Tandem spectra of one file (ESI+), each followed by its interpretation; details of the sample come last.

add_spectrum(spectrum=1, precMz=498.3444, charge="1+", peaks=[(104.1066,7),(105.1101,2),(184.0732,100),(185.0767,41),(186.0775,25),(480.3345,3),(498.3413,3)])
Tentative composition C24H51NO7P+. What was isolated is the M+2 isotope of that ion. It comes off at 7.2 min.

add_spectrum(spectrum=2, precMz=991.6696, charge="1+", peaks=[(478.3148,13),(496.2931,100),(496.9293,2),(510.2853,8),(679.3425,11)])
Tentative composition C48H101N2O14P2+. A better scan would help confirm this. It comes off at 7.2 min.

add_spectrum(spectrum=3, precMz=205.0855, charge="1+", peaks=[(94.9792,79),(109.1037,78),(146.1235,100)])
Tentative composition C12H13O3+. A better scan would help confirm this. It comes off at 7.2 min.

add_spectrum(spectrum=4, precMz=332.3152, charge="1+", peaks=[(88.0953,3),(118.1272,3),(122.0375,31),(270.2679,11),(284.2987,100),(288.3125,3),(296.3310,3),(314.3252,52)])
Tentative composition C19H42NO3+. A better scan would help confirm this. It comes off at 7.3 min.

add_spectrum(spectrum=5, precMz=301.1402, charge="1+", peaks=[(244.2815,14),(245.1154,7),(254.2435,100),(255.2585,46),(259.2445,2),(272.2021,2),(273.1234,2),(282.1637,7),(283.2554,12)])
Composition C16H22NaO4+; not identified further. A better scan would help confirm this. It comes off at 7.3 min.

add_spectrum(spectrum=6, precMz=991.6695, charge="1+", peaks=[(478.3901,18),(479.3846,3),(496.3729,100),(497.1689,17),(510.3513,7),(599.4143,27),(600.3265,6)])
Composition C48H101N2O14P2+; not identified further. A better scan would help confirm this. It comes off at 7.4 min.

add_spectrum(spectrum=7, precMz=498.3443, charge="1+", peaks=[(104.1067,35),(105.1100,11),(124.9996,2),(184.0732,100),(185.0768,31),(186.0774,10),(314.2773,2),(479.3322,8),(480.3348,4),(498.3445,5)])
Tentative composition C24H51NO7P+. Likely class: Glycerophospholipids. What was isolated is the M+2 isotope of that ion. It comes off at 7.4 min.

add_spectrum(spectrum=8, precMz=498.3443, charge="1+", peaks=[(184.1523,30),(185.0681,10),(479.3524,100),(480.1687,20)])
Tentative composition C24H51NO7P+. What was isolated is the M+2 isotope of that ion. It comes off at 7.4 min.

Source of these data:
Source: Homo sapiens
Preparation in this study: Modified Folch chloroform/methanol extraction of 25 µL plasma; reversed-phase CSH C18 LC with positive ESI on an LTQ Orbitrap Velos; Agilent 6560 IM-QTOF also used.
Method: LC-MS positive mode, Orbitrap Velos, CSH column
Extract: modified Folch chloroform/methanol
Material: plasma
Study: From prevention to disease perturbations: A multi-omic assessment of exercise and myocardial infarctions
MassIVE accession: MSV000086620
